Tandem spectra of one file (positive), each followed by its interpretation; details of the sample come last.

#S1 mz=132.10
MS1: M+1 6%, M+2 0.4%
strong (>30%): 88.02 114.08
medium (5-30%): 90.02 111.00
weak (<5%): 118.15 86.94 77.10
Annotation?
Tentative composition C6H14NO2+. Observed at 11.9 min. CE 35.

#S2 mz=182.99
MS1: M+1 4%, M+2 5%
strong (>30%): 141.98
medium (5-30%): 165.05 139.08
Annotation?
Reads as inorganic or metal-containing ion. A better scan would help confirm this. Observed at 11.9 min. CE 35.

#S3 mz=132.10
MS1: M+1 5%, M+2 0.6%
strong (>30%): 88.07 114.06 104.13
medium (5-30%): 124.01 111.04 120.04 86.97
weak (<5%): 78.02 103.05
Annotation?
Tentative composition C6H14NO2+. Observed at 12.0 min. CE 35.

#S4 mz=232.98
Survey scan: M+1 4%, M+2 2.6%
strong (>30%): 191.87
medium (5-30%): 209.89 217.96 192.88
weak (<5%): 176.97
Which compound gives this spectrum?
Reads as inorganic or metal-containing ion. A better scan would help confirm this. Observed at 11.8 min. CE 35.

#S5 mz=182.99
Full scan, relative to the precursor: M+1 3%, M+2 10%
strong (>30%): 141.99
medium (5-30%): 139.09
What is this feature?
Reads as inorganic or metal-containing ion. A better scan would help confirm this. Observed at 11.7 min. CE 35.

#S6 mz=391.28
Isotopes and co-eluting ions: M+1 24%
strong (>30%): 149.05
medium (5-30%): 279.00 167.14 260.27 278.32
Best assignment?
Tentative composition C24H39O4+. A better scan would help confirm this. Observed at 11.4 min. CE 35.

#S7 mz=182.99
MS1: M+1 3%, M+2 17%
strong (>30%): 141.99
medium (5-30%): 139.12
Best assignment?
Reads as inorganic or metal-containing ion. A better scan would help confirm this. Observed at 11.7 min. CE 35.

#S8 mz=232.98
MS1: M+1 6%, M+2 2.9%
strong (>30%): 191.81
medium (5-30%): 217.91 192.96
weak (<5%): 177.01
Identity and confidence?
Reads as inorganic or metal-containing ion. A better scan would help confirm this. Observed at 11.5 min. CE 35.

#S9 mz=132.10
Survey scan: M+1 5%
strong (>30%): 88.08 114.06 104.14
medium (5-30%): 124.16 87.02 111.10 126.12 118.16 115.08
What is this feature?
Tentative composition C6H14NO2+. Observed at 12.0 min. CE 35.

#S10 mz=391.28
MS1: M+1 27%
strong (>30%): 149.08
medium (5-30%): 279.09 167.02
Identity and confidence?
Tentative composition C24H39O4+. A better scan would help confirm this. Observed at 11.6 min. CE 35.

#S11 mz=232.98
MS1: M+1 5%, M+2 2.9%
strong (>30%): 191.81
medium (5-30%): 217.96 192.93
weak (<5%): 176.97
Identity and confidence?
Reads as inorganic or metal-containing ion. A better scan would help confirm this. Observed at 11.8 min. CE 35.

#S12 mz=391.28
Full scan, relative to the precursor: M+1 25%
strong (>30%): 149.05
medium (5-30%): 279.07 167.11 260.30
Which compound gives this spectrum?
Tentative composition C24H39O4+. A better scan would help confirm this. Observed at 11.6 min. CE 35.

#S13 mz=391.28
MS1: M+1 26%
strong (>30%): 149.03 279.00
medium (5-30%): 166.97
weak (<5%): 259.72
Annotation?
Tentative composition C24H39O4+. A better scan would help confirm this. Observed at 11.7 min. CE 35.

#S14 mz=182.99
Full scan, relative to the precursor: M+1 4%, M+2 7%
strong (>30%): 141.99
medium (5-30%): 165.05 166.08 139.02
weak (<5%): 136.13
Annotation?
Reads as inorganic or metal-containing ion. A better scan would help confirm this. Observed at 11.9 min. CE 35.

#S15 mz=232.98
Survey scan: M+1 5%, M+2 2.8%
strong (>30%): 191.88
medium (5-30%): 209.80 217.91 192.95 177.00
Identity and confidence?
Reads as inorganic or metal-containing ion. A better scan would help confirm this. Observed at 11.4 min. CE 35.

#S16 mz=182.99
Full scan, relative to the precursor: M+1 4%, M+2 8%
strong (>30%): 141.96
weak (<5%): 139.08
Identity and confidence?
Reads as inorganic or metal-containing ion. Observed at 11.4 min. CE 35.

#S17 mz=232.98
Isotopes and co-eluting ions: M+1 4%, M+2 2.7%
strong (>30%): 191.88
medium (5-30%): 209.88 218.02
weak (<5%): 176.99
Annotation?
Reads as inorganic or metal-containing ion. A better scan would help confirm this. Observed at 11.3 min. CE 35.

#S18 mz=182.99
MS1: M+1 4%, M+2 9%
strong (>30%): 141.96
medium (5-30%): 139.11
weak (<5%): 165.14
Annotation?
Reads as inorganic or metal-containing ion. A better scan would help confirm this. Observed at 11.5 min. CE 35.

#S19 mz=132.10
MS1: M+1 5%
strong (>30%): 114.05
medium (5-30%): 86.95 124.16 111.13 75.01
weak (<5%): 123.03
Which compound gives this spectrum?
Tentative composition C6H14NO2+. Observed at 11.9 min. CE 35.

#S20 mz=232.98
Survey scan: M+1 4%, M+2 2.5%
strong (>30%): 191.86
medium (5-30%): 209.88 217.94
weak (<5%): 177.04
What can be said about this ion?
Reads as inorganic or metal-containing ion. Observed at 11.3 min. CE 35.

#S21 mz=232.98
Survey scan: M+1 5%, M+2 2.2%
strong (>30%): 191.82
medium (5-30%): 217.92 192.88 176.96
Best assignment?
Reads as inorganic or metal-containing ion. A better scan would help confirm this. Observed at 11.9 min. CE 35.

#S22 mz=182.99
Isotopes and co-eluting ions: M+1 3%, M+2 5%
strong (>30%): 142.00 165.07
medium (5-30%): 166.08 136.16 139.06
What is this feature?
Reads as inorganic or metal-containing ion. A better scan would help confirm this. Observed at 12.0 min. CE 35.

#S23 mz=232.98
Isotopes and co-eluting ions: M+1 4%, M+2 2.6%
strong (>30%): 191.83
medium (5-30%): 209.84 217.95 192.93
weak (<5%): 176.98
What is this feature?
Reads as inorganic or metal-containing ion. Observed at 12.0 min. CE 35.

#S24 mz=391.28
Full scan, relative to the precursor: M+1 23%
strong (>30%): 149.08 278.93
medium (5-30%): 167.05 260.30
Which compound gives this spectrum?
Tentative composition C24H39O4+. A better scan would help confirm this. Observed at 11.4 min. CE 35.

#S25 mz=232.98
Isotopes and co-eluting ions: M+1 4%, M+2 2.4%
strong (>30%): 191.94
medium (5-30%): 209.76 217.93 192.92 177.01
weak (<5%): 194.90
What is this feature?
Reads as inorganic or metal-containing ion. A better scan would help confirm this. Observed at 11.4 min. CE 35.

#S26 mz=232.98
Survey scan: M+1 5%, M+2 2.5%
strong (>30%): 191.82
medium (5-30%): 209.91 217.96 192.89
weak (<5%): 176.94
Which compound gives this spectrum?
Reads as inorganic or metal-containing ion. A better scan would help confirm this. Observed at 11.5 min. CE 35.

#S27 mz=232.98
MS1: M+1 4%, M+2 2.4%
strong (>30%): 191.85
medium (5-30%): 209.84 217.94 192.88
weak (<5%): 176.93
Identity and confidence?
Reads as inorganic or metal-containing ion. Observed at 12.0 min. CE 35.

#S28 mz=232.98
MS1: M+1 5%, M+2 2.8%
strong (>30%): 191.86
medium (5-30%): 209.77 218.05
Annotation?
Reads as inorganic or metal-containing ion. Observed at 11.4 min. CE 35.

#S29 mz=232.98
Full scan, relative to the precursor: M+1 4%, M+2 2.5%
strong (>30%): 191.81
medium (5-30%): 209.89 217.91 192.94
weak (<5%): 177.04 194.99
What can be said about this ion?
Reads as inorganic or metal-containing ion. Observed at 11.6 min. CE 35.

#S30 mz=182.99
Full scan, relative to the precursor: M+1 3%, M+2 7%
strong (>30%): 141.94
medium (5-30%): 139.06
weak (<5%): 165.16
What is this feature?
Reads as inorganic or metal-containing ion. Observed at 11.8 min. CE 35.

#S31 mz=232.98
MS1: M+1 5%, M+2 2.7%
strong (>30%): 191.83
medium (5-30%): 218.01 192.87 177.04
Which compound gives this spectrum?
Reads as inorganic or metal-containing ion. Observed at 11.7 min. CE 35.

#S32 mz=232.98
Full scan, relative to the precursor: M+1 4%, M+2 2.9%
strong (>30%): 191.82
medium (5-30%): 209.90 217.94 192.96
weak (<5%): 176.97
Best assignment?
Reads as inorganic or metal-containing ion. A better scan would help confirm this. Observed at 11.9 min. CE 35.

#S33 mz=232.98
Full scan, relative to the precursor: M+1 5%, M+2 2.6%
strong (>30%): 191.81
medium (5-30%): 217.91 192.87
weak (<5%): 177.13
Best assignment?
Reads as inorganic or metal-containing ion. Observed at 11.7 min. CE 35.

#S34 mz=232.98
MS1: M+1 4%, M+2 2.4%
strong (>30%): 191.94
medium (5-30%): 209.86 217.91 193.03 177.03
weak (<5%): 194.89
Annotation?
Reads as inorganic or metal-containing ion. A better scan would help confirm this. Observed at 11.6 min. CE 35.

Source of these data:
Listed for the study as a whole: Physcomitrium patens, blank sample
Acquired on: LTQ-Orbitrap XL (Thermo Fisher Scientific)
This injection: tissue: gametophore; strain: Gransden; treatment: 18O treatment
Study: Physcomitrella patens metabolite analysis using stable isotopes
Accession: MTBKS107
